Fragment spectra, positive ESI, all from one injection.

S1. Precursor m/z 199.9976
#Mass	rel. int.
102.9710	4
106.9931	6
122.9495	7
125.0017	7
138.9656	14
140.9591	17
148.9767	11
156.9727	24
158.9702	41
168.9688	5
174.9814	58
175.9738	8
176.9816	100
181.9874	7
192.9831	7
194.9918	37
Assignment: Reads as inorganic or metal-containing ion. (p = 0.80). tR 1.1 min.

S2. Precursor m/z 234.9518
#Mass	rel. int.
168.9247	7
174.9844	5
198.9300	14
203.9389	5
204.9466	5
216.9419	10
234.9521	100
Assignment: Reads as inorganic or metal-containing ion. (p = 0.80). tR 1.1 min.

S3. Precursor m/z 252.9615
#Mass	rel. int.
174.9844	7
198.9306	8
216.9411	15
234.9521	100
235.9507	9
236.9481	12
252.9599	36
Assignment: Reads as inorganic or metal-containing ion. (p = 0.80). tR 1.2 min.

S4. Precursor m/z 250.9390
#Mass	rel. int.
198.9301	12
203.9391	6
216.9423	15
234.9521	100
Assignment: Reads as inorganic or metal-containing ion. (p = 0.80). tR 1.4 min.

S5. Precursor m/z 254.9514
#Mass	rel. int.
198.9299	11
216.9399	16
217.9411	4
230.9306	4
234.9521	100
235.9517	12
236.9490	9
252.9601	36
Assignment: Reads as inorganic or metal-containing ion. (p = 0.80). tR 1.4 min.

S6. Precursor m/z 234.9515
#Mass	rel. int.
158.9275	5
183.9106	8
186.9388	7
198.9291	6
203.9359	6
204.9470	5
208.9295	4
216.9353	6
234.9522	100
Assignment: Reads as inorganic or metal-containing ion. A better scan would help confirm this. (p = 0.78). tR 1.6 min.

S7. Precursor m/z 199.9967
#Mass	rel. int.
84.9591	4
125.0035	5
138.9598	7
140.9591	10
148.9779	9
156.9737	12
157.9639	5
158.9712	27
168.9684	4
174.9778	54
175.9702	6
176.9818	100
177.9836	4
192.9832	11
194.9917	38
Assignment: Reads as inorganic or metal-containing ion. (p = 0.80). tR 1.7 min.

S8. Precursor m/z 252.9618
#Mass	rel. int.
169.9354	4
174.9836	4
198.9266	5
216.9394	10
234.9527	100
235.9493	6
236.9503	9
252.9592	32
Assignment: Reads as inorganic or metal-containing ion. (p = 0.80). tR 1.8 min.

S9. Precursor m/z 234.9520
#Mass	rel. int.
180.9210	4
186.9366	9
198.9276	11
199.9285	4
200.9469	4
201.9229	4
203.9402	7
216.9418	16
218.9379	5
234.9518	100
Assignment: Reads as inorganic or metal-containing ion. (p = 0.80). tR 1.8 min.

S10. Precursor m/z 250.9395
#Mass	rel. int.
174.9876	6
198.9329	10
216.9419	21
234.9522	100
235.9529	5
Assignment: Reads as inorganic or metal-containing ion. (p = 0.80). tR 2.0 min.

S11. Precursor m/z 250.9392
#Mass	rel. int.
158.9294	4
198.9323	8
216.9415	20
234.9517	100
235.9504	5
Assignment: Reads as inorganic or metal-containing ion. (p = 0.80). tR 2.0 min.

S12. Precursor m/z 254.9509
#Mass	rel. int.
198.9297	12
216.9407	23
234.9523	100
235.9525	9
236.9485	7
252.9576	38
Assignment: Reads as inorganic or metal-containing ion. (p = 0.80). tR 2.0 min.

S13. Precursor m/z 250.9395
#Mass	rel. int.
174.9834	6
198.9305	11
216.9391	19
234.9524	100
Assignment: Reads as inorganic or metal-containing ion. (p = 0.80). tR 2.1 min.

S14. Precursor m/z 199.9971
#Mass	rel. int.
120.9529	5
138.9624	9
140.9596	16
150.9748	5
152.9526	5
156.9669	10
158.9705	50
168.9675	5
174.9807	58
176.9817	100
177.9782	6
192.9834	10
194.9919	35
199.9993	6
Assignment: Reads as inorganic or metal-containing ion. (p = 0.80). tR 2.1 min.

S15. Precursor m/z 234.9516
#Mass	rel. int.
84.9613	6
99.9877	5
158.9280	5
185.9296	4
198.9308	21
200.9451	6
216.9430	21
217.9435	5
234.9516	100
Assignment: Reads as inorganic or metal-containing ion. (p = 0.80). tR 2.2 min.

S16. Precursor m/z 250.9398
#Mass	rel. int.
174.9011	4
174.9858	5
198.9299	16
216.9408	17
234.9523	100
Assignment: Reads as inorganic or metal-containing ion. (p = 0.80). tR 2.2 min.

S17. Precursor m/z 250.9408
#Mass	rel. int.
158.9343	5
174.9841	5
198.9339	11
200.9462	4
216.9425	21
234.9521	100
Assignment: Reads as inorganic or metal-containing ion. (p = 0.80). tR 2.2 min.

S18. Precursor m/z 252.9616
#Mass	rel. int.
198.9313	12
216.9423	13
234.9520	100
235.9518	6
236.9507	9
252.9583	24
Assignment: Reads as inorganic or metal-containing ion. (p = 0.80). tR 2.3 min.

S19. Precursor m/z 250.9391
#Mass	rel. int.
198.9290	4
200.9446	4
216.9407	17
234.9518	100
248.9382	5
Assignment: Reads as inorganic or metal-containing ion. (p = 0.80). tR 2.4 min.

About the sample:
Source: Mus musculus
Mass spectrometer: maXis
Preparation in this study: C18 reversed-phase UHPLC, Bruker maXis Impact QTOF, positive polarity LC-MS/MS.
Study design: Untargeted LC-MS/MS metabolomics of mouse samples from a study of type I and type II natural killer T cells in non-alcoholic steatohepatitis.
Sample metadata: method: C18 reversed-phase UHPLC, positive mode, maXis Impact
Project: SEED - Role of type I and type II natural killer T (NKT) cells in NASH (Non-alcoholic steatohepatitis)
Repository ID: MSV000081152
